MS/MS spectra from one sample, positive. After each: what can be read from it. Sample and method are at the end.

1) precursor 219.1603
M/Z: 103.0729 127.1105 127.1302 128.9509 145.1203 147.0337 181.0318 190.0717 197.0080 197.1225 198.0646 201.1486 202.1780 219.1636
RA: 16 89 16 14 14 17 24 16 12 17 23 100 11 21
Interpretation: A weak lead: MG 8:0, C11H22O4, [M+H]+. Confidence 0.67. Retention 4.3 min.
Peak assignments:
- 127.1105 = C8H15O+ loss of C3H8O3
- 201.1486 = C11H21O3+ loss of H2O

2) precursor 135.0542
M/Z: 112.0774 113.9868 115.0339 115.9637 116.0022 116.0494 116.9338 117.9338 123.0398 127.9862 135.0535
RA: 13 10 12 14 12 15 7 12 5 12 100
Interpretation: Tentative composition C5H8N2NaO+. Another ion of the same compound would help confirm this. Retention 3.8 min.

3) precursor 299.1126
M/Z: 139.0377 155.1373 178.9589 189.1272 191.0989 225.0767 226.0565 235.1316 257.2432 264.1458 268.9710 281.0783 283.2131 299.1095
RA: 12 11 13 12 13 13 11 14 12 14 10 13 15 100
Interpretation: Tentative composition C12H20NaO7+. Retention 4.0 min.

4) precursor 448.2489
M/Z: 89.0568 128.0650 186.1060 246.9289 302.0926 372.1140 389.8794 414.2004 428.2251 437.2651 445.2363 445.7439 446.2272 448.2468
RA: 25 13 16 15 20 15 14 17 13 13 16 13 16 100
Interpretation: Tentative composition C24H30N7O2+. Retention 3.9 min.

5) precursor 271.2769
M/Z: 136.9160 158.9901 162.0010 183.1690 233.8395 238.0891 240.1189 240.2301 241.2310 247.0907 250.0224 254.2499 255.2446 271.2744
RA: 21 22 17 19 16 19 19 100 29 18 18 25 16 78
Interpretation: C16H35N2O+; most likely C16H34N2O as [M+H]+. No structure assigned. Retention 4.7 min.

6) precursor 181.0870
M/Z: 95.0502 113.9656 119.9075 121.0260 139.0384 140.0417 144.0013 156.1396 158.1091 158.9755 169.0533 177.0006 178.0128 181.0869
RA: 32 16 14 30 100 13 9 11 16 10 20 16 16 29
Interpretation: C10H13O3+; most likely C10H12O3 as [M+H]+. No structure assigned. Retention 4.4 min.

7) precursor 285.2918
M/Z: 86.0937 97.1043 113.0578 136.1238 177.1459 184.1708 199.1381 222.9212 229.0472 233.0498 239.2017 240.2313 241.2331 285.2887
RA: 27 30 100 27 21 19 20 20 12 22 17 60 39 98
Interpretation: Tentative composition C17H37N2O+. This scan alone may not settle the call. Much of the strong signal is not assigned to this ion. Retention 4.7 min.

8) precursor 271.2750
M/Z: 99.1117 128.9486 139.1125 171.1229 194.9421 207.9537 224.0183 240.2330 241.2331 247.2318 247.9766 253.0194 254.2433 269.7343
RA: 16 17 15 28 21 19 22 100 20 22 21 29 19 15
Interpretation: Tentative composition C16H35N2O+. This scan alone may not settle the call. Retention 4.6 min.

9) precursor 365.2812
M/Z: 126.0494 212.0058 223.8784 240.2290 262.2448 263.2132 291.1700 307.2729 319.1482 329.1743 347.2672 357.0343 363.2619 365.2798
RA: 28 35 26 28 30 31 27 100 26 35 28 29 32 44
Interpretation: Tentative composition C19H38N2NaO3+. This scan alone may not settle the call. Retention 4.7 min.

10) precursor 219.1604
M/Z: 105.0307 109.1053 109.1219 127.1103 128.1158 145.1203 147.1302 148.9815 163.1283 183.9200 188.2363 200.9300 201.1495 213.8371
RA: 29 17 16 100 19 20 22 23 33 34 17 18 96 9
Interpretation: Composition C11H23O4+; not identified further. Much of the strong signal is not assigned to this ion. Retention 4.4 min.

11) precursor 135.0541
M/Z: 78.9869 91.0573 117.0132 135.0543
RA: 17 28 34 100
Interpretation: Tentative composition C5H8N2NaO+. Another ion of the same compound would help confirm this. Retention 4.3 min.

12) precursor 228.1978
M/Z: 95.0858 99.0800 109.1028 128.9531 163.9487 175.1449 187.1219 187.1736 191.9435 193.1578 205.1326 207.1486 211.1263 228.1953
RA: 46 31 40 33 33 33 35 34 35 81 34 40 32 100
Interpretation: Composition C13H26NO2+; not identified further. Much of the strong signal is not assigned to this ion. Retention 4.5 min.

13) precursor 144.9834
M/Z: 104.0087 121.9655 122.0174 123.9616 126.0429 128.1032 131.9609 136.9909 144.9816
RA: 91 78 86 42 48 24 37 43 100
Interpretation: Tentative composition C2H7ClO3P+. This scan alone may not settle the call. Much of the strong signal is not assigned to this ion. Retention 4.4 min.

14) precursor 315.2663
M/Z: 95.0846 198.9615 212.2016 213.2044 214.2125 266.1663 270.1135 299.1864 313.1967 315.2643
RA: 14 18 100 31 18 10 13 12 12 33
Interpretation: Composition C17H35N2O3+; not identified further. This scan alone may not settle the call. Confidence 0.97. Retention 4.1 min.
Peak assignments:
- 95.0846 = C7H11+
- 212.2016 = C13H26NO+
- 315.2643 = C17H35N2O3+ (precursor)
Ranked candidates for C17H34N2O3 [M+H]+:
- 2-[3-(decanoylamino)propyl-dimethylazaniumyl]acetate, CCCCCCCCCC(=O)NCCC[N+](C)(C)CC(=O)[O-]: 0.48
- not listed: 0.52

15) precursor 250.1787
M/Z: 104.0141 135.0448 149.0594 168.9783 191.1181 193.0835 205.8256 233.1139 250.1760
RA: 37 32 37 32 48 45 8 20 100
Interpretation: Tentative composition C13H25NNaO2+. Another ion of the same compound would help confirm this. Retention 4.4 min.

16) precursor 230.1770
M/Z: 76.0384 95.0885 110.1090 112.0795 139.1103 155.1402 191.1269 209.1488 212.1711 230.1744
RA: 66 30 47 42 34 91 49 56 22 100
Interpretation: C12H24NO3+; most likely C12H23NO3 as [M+H]+. No structure assigned. Retention 4.8 min.

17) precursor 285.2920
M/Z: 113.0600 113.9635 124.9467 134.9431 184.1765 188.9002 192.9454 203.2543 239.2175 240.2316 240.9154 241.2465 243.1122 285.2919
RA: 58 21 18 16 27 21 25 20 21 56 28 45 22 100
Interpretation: Tentative composition C17H37N2O+. This scan alone may not settle the call. Much of the strong signal is not assigned to this ion. Retention 4.7 min.

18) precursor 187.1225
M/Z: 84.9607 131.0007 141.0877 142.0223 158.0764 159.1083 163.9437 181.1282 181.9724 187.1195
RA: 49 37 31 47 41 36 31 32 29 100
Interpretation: Composition C10H16N2Na+; not identified further. Another ion of the same compound would help confirm this. Much of the strong signal is not assigned to this ion. Retention 4.4 min.

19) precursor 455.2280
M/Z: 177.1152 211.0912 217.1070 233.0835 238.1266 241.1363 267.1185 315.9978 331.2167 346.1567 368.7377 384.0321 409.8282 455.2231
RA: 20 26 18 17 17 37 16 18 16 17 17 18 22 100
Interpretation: Tentative composition C21H36NaO9+. Another ion of the same compound would help confirm this. Much of the strong signal is not assigned to this ion. Retention 4.4 min.

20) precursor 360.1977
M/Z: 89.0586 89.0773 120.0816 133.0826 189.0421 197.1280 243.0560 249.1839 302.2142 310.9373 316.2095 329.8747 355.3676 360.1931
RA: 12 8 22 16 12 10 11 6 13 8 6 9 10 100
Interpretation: No confident match or formula. Retention 3.8 min.

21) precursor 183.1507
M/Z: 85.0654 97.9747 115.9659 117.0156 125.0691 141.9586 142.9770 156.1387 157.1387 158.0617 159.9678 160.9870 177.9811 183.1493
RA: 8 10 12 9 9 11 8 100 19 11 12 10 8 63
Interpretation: C10H19N2O+; most likely C10H18N2O as [M+H]+. No structure assigned. This scan alone may not settle the call. Confidence 0.92. Retention 3.4 min.
Peak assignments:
- 85.0654 = C5H9O+ loss of C5H10N2
- 156.1387 = C9H18NO+ loss of HCN
- 183.1493 = C10H19N2O+ (precursor)

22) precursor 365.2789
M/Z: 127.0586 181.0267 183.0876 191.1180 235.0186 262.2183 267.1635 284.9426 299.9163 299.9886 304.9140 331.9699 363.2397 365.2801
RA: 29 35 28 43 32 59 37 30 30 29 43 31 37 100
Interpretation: Tentative composition C19H38N2NaO3+. This scan alone may not settle the call. Much of the strong signal is not assigned to this ion. Retention 4.8 min.

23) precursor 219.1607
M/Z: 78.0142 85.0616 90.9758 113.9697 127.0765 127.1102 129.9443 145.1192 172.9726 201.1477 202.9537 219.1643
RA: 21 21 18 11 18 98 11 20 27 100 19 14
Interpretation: A weak lead: MG 8:0, C11H22O4, [M+H]+. Much of the strong signal is not assigned to this ion. Retention 4.3 min.

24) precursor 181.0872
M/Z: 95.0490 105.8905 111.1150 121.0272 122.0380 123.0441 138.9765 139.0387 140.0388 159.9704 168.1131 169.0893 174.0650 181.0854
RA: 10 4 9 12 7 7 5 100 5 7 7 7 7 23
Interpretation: [M+H]+ of C10H12O3; best candidate, uncertain: Propylparaben, CCCOC(=O)c1ccc(O)cc1. This scan alone may not settle the call. Confidence 0.52. Retention 4.3 min.
Peak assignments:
- 95.0490 = C6H7O+ loss of C4H6O2
- 121.0272 = C7H5O2+ loss of C3H8O
- 123.0441 = C7H7O2+ loss of C3H6O
- 139.0387 = C7H7O3+ loss of C3H6
- 181.0854 = C10H13O3+ (precursor)
Ranked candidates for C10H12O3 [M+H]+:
- Propylparaben, CCCOC(=O)c1ccc(O)cc1: 0.52
- Isopropylparaben, CC(C)OC(=O)c1ccc(O)cc1: 0.21
- not listed: 0.27

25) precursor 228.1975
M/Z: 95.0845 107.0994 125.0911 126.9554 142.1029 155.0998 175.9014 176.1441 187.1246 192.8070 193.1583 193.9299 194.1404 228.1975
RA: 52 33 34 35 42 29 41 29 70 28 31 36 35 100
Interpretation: Tentative composition C13H26NO2+. Much of the strong signal is not assigned to this ion. Retention 4.5 min.

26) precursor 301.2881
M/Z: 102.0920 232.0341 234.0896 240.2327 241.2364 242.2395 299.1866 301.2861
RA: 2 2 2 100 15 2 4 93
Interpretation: C17H37N2O2+; most likely C17H36N2O2 as [M+H]+. No structure assigned. This scan alone may not settle the call. Confidence 0.83. Retention 4.7 min.
Peak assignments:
- 240.2327 = C15H30NO+ loss of C2H7NO
- 301.2861 = C17H37N2O2+ (precursor)
Ranked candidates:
- lauramidopropyl dimethylamine oxide, CCCCCCCCCCCC(=O)NCCC[N+](C)(C)[O-] as [M+H]+: 0.24
- N-[3-(2-hydroxyethylamino)propyl]dodecanamide, CCCCCCCCCCCC(=O)NCCCNCCO as [M+H]+: 0.05
- 3-(dodecanoylamino)propyl-hydroxy-dimethylazanium, CCCCCCCCCCCC(=O)NCCC[N+](C)(C)O as [M]+: 0.05
- N-[2-(2-hydroxyethylamino)ethyl]tridecanamide, CCCCCCCCCCCCC(=O)NCCNCCO as [M+H]+: 0.04
- N-[3-(2-aminoethoxy)propyl]dodecanamide, CCCCCCCCCCCC(=O)NCCCOCCN as [M+H]+: 0.04
- not listed: 0.58

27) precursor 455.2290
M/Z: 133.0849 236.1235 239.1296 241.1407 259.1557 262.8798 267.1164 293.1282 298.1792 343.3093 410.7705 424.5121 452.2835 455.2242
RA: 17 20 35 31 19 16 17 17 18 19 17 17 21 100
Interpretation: Composition C21H36NaO9+; not identified further. Another ion of the same compound would help confirm this. Retention 4.4 min.

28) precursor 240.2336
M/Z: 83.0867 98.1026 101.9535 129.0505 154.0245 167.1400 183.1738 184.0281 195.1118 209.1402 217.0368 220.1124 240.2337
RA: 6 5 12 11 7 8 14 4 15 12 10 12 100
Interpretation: Tentative composition C15H30NO+. Possibly formed in the source. Retention 4.7 min.

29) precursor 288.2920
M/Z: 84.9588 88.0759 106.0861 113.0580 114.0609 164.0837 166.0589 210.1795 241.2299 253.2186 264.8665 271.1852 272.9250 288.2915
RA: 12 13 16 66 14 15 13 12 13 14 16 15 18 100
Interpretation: Composition C17H38NO2+; not identified further. Much of the strong signal is not assigned to this ion. Retention 4.8 min.

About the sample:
Organism: Homo sapiens
Mass spectrometer: maXis
Material: hand skin swab
Extract: ethanol-water (1:1)
Clinical group: healthy
Method: C18 reverse phase, ESI positive, maXis
Data set: Trace detection of skin molecules on objects Volunteers 1-11 MS/MS Data
MassIVE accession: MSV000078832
